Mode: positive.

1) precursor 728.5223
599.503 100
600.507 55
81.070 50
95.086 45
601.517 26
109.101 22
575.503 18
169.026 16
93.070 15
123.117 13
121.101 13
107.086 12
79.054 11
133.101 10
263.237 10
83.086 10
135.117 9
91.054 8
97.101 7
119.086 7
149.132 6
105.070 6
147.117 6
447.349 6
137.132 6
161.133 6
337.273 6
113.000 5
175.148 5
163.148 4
Likely CCCCCC=CCC=CCCCCCCCC(=O)OCC(COP(=O)(O)OC)OC(=O)CCCCCCCC=CCC=CCCCCC or a close isomer (C40H71O8P, [M+NH4]+). (p = 0.72). It comes off at 6.4 min.
Possible structures for C40H71O8P [M+NH4]+ (probability): 0.72 CCCCCC=CCC=CCCCCCCCC(=O)OCC(COP(=O)(O)OC)OC(=O)CCCCCCCC=CCC=CCCCCC; 0.03 CCC=CCC=CCC=CCCCCCCCCCC(=O)OC(COC(=O)CCCCCCCC=CCCCCCC)COP(=O)(O)OC; 0.25 not listed

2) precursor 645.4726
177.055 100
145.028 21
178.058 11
Ion formula probably C39H65O7+. (p = 0.87). It comes off at 6.4 min.

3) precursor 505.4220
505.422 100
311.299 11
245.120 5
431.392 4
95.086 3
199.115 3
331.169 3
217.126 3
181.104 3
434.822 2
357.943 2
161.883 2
Ion formula probably C30H58NaO4+. This ion alone may not settle the call. It comes off at 6.3 min.

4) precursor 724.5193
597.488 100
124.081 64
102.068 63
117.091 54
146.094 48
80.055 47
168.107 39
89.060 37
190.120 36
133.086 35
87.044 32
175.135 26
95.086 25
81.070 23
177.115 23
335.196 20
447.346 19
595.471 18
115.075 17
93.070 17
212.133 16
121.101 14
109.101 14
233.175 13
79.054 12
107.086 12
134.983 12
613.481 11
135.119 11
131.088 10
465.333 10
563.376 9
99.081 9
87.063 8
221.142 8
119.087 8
Fragments with one fitting formula: 133.086 C6H13O3+, 117.091 C6H13O2+, 95.086 C7H11+, 89.060 C4H9O2+, 87.044 C4H7O2+. Possible markers: 133.086 (polyethylene glycol unit), 89.060 (polyethylene glycol unit). It comes off at 6.4 min.

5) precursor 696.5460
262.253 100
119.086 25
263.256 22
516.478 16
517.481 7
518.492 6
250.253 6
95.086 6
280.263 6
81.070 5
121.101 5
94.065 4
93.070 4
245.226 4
Fragments: 518.492 C34H64NO2+, 516.478 C34H62NO2+, 262.253 C18H32N+, 250.253 C17H32N+, 119.086 C9H11+, 95.086 C7H11+. Tentatively the lipid HexCer 34:3;O2 (C40H73NO8, [M+H]+). (p = 0.55). It comes off at 6.3 min.

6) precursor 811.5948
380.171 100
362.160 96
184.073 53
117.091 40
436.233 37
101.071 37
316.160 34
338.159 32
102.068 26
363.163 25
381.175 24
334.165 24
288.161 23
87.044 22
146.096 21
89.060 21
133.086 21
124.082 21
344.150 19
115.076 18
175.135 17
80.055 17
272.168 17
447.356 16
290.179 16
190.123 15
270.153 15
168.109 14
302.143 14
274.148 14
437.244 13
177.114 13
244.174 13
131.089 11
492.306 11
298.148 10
Fragments with one fitting formula: 133.086 C6H13O3+, 117.091 C6H13O2+, 101.071 C4H9N2O+, 89.060 C4H9O2+, 87.044 C4H7O2+. Possible markers: 133.086 (polyethylene glycol unit), 89.060 (polyethylene glycol unit). It comes off at 6.4 min.

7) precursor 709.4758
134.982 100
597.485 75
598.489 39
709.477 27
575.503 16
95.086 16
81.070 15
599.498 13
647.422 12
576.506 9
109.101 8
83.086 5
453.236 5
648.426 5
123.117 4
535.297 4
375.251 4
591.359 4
Tentatively CCCCCC=CCC=CCCCCCCCCCC(=O)OC(COC(=O)CCCCCCCCCCCCC)COP(=O)(O)OC or a related isomer (C38H71O8P, [M+Na]+). Class: Glycerophospholipids. (p = 0.52). It comes off at 6.4 min.
Possible structures for C38H71O8P [M+Na]+ (probability): 0.21 CCCCCC=CCC=CCCCCCCCC(=O)OC(COC(=O)CCCCCCCCCCCCCCC)COP(=O)(O)OC; 0.04 CCCC=CCC=CCCCCCCCC(=O)OC(COC(=O)CCCCCCCCCCCCCCCCC)COP(=O)(O)OC; 0.03 CCCCCC=CCC=CCCCCCCCCCC(=O)OC(COC(=O)CCCCCCCCCCCCC)COP(=O)(O)OC; 0.03 CCCCCCC=CCC=CCCCCCCCC(=O)OC(COC(=O)CCCCCCCCCCCCCC)COP(=O)(O)OC; 0.69 not listed

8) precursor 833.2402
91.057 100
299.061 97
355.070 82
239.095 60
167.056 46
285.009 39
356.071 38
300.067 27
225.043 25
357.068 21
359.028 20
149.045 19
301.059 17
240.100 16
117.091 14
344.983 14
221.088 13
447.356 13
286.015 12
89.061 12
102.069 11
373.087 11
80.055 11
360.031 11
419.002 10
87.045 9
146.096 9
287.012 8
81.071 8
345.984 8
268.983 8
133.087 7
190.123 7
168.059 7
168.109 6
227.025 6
Reads as siloxane background ion. (p = 0.95). It comes off at 6.4 min.

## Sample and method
Organism or sample type: Zea mays
Mass spectrometer: Q-Exactive
Preparation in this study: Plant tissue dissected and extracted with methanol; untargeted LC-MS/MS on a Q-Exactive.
Material: corn plant tissue
Extract: methanol
Treatment: untreated control
Study: Corn-Bacillus Interaction V
